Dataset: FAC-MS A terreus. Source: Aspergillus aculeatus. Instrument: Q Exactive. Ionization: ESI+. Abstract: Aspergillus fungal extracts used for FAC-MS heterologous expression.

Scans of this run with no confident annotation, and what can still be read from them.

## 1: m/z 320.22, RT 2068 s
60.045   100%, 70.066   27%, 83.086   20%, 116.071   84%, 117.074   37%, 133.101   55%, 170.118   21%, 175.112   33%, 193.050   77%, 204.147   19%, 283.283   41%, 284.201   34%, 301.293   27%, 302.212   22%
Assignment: Fragments with one fitting formula: 116.071 C5H10NO2+, 83.086 C6H11+, 70.066 C4H8N+, 60.045 C2H6NO+.

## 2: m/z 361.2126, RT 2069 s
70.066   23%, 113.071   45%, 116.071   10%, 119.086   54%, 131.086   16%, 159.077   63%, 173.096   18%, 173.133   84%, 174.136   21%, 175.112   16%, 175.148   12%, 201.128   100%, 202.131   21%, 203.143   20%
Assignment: Fragments with one fitting formula: 159.077 C6H11N2O3+, 131.086 C10H11+, 119.086 C9H11+, 116.071 C5H10NO2+, 113.071 C5H9N2O+, 70.066 C4H8N+.

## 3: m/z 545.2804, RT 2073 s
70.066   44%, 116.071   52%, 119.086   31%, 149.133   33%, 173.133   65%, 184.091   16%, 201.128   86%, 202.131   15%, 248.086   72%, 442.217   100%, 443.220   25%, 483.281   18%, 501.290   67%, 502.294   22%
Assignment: Fragments with one fitting formula: 149.133 C11H17+, 119.086 C9H11+, 116.071 C5H10NO2+, 70.066 C4H8N+.

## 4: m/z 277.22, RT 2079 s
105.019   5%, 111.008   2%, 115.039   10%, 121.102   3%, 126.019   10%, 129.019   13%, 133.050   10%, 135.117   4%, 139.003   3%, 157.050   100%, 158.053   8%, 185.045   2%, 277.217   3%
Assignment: No confident match or formula.

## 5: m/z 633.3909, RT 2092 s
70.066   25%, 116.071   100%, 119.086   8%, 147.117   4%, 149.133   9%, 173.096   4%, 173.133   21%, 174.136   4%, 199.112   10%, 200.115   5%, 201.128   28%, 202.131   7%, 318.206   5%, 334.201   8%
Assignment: Fragments with one fitting formula: 149.133 C11H17+, 119.086 C9H11+, 116.071 C5H10NO2+, 70.066 C4H8N+.

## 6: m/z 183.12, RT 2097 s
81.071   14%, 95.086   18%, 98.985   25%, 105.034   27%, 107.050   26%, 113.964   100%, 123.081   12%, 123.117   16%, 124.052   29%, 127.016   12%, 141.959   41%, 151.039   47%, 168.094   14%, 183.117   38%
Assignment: Fragments with one fitting formula: 123.117 C9H15+, 95.086 C7H11+, 81.071 C6H9+.

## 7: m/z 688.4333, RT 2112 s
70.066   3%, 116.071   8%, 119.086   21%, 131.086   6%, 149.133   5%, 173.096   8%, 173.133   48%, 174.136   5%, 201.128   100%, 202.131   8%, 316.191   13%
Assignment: Fragments with one fitting formula: 131.086 C10H11+, 119.086 C9H11+, 116.071 C5H10NO2+.

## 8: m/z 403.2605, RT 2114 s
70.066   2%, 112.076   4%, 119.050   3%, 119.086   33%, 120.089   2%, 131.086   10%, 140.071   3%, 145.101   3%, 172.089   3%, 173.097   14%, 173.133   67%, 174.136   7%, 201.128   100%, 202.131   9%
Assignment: Fragments with one fitting formula: 131.086 C10H11+, 119.086 C9H11+.

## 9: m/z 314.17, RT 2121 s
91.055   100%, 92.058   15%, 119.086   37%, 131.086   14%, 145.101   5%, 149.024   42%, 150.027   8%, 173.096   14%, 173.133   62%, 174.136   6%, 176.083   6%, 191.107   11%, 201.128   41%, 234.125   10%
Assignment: Fragments with one fitting formula: 131.086 C10H11+, 119.086 C9H11+, 91.055 C7H7+.

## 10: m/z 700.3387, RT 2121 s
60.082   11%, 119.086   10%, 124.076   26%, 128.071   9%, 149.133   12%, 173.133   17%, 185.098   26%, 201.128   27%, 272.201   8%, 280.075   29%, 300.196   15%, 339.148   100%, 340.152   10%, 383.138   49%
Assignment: Fragments with one fitting formula: 149.133 C11H17+, 124.076 C7H10NO+, 119.086 C9H11+, 60.082 C3H10N+.

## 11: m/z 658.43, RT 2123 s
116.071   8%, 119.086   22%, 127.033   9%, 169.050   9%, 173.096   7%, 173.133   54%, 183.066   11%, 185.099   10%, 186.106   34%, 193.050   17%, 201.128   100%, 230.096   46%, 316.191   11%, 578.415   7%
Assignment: Fragments with one fitting formula: 119.086 C9H11+, 116.071 C5H10NO2+.

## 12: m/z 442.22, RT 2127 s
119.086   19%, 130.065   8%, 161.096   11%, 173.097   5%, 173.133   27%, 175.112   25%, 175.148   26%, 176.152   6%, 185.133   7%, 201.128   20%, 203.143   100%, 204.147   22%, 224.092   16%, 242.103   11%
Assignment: Fragments with one fitting formula: 130.065 C9H8N+, 119.086 C9H11+.

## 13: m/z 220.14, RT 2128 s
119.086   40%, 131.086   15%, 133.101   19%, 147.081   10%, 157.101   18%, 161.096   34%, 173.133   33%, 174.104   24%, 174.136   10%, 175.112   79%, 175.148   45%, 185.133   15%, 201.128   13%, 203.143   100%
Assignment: Unassigned.

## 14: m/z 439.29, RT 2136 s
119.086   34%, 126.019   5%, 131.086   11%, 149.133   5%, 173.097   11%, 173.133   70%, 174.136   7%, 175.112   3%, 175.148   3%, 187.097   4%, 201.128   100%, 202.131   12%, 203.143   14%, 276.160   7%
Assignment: Fragments with one fitting formula: 131.086 C10H11+, 119.086 C9H11+.

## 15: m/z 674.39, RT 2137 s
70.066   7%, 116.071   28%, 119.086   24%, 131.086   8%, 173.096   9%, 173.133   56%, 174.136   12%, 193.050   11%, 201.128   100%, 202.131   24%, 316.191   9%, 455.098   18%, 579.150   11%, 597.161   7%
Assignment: Fragments with one fitting formula: 131.086 C10H11+, 119.086 C9H11+, 116.071 C5H10NO2+, 70.066 C4H8N+.

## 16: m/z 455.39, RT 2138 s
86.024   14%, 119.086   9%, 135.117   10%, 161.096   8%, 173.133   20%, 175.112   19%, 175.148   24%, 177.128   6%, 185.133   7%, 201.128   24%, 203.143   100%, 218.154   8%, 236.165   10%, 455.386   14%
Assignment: Fragments with one fitting formula: 119.086 C9H11+, 86.024 C3H4NO2+.

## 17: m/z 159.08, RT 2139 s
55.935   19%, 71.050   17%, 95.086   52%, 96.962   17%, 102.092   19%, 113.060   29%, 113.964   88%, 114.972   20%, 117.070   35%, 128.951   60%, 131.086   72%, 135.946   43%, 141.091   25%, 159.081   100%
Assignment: Fragments with one fitting formula: 131.086 C10H11+, 117.070 C9H9+, 95.086 C7H11+, 71.050 C4H7O+.

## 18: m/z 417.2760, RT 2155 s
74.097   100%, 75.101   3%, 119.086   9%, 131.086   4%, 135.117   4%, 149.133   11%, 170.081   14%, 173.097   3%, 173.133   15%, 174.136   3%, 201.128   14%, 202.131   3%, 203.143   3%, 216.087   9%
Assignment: Fragments with one fitting formula: 149.133 C11H17+, 119.086 C9H11+, 74.097 C4H12N+.

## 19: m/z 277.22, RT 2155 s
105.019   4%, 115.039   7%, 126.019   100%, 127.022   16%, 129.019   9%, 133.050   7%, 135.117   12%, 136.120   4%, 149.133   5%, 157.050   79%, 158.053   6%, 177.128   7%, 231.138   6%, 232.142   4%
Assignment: Unknown.

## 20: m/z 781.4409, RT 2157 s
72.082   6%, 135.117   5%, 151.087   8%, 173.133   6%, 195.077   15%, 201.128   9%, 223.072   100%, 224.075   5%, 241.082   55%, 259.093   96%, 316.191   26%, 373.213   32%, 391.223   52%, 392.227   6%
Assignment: The ion at 391.223 would be the monomer if this is a proton-bound dimer. Fragments with one fitting formula: 72.082 C4H10N+.

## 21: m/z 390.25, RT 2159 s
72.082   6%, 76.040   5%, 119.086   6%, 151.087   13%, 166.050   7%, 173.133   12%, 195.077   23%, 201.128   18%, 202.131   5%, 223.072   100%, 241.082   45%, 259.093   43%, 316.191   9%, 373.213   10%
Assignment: Fragments with one fitting formula: 119.086 C9H11+, 72.082 C4H10N+.

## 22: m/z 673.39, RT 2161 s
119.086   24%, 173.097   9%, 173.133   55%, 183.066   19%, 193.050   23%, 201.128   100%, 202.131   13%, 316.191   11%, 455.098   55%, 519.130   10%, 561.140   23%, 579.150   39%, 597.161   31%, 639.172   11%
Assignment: Fragments with one fitting formula: 119.086 C9H11+.

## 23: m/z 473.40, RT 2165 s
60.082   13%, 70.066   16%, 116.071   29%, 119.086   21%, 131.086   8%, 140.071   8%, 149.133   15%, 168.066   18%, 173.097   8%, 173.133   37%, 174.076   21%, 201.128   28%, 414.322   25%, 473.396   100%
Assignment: Fragments with one fitting formula: 149.133 C11H17+, 131.086 C10H11+, 119.086 C9H11+, 116.071 C5H10NO2+, 70.066 C4H8N+, 60.082 C3H10N+.

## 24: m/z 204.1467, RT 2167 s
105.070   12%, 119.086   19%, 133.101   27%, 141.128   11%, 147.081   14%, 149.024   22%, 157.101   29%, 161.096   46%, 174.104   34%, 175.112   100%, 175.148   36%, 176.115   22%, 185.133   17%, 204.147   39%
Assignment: Unknown.

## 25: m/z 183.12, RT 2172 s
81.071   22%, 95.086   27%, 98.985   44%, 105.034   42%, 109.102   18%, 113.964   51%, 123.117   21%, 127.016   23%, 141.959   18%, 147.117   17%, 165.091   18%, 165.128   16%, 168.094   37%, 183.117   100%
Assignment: Fragments with one fitting formula: 123.117 C9H15+, 109.102 C8H13+, 95.086 C7H11+, 81.071 C6H9+.

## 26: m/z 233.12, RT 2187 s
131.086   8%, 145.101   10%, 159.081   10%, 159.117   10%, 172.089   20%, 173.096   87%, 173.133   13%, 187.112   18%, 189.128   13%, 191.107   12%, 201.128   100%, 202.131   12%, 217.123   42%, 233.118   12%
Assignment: Unassigned.

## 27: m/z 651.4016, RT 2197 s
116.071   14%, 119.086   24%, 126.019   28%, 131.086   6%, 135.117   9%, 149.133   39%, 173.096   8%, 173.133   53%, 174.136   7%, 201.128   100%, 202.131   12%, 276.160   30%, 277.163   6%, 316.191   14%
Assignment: Fragments with one fitting formula: 149.133 C11H17+, 131.086 C10H11+, 126.019 C5H4NO3+, 119.086 C9H11+, 116.071 C5H10NO2+.

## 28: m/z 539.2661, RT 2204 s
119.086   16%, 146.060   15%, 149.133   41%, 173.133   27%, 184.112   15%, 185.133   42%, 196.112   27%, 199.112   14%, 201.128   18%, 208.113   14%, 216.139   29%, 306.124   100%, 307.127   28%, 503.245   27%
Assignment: Fragments with one fitting formula: 149.133 C11H17+, 119.086 C9H11+.

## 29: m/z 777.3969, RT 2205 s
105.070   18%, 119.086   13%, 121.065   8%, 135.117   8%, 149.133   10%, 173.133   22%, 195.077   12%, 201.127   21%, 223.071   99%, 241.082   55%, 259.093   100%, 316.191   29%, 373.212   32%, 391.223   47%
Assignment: Fragments with one fitting formula: 149.133 C11H17+, 121.065 C8H9O+, 119.086 C9H11+, 105.070 C8H9+.
